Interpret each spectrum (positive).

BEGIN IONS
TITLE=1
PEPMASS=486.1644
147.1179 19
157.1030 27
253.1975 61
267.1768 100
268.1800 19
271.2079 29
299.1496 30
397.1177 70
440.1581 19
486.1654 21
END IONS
Mass differences fit CH2O2 to 440.1581. It comes off at 182 s.

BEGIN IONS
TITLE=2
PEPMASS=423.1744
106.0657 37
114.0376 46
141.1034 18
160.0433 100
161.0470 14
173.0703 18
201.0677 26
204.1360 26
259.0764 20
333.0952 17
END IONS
Tentative formulas, best first: C24H27N2O3S+ (96% of fragment height). It comes off at 214 s.

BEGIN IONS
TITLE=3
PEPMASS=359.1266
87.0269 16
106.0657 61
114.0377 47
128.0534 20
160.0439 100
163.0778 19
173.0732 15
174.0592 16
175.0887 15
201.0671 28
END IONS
Tentative formulas, best first: C15H23N2O6S+ (96% of fragment height). It comes off at 226 s.

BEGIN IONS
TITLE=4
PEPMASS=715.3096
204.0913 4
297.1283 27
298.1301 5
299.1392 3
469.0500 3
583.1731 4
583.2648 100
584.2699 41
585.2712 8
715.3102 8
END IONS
Mass differences fit C5H8O4 to 583.2648. It comes off at 300 s.

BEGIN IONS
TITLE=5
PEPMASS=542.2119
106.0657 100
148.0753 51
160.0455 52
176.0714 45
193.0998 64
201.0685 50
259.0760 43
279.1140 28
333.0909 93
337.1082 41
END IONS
Ion C26H32N5O6S+, likely [M+H]+ of C26H31N5O6S; structure open. It comes off at 203 s.
Annotated peaks: 176.0714 C10H10NO2+; 148.0753 C9H10NO+; 106.0657 C7H8N+

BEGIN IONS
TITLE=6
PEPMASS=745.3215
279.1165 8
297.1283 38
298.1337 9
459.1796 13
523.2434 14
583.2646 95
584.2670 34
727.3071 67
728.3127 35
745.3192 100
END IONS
Mass differences fit H2O to 727.3071, C6H10O5 to 583.2646. Tentative formulas, best first: C42H49O12+ (94% of fragment height); C43H45N4O8+ (100% of fragment height); C37H49N2O14+ (96% of fragment height). Top candidate: [M+H]+ of C42H48O12. Under C42H49O12+: assigned ions: 727.3071 C42H47O11+, 583.2646 C36H39O7+, 523.2434 C34H35O5+, 459.1796 C28H27O6+, 297.1283 C22H17O+, 279.1165 C22H15+. It comes off at 288 s.

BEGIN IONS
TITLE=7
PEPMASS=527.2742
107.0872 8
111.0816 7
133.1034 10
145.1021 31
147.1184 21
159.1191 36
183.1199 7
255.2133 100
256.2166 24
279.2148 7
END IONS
Small ions: 107.0872 C8H11+. It comes off at 257 s.

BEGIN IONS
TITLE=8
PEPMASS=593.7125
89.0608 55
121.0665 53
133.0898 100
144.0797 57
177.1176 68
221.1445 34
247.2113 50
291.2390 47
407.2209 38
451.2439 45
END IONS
Small ions: 89.0608 C4H9O2+. It comes off at 413 s.

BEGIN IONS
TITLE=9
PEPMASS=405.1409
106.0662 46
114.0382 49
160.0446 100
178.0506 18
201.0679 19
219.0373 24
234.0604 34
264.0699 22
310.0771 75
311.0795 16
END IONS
Tentative formulas, best first: C21H20F3N2O3+ (100% of fragment height). It comes off at 237 s.

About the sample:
Organism or sample type: Homo sapiens
Mass spectrometer: maXis
Preparation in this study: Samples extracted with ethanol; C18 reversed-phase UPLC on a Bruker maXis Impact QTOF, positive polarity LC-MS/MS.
Clinical group: healthy late preterm infant
Material: feces
Method: C18 RP-UPLC maXis Impact positive mode
Keywords: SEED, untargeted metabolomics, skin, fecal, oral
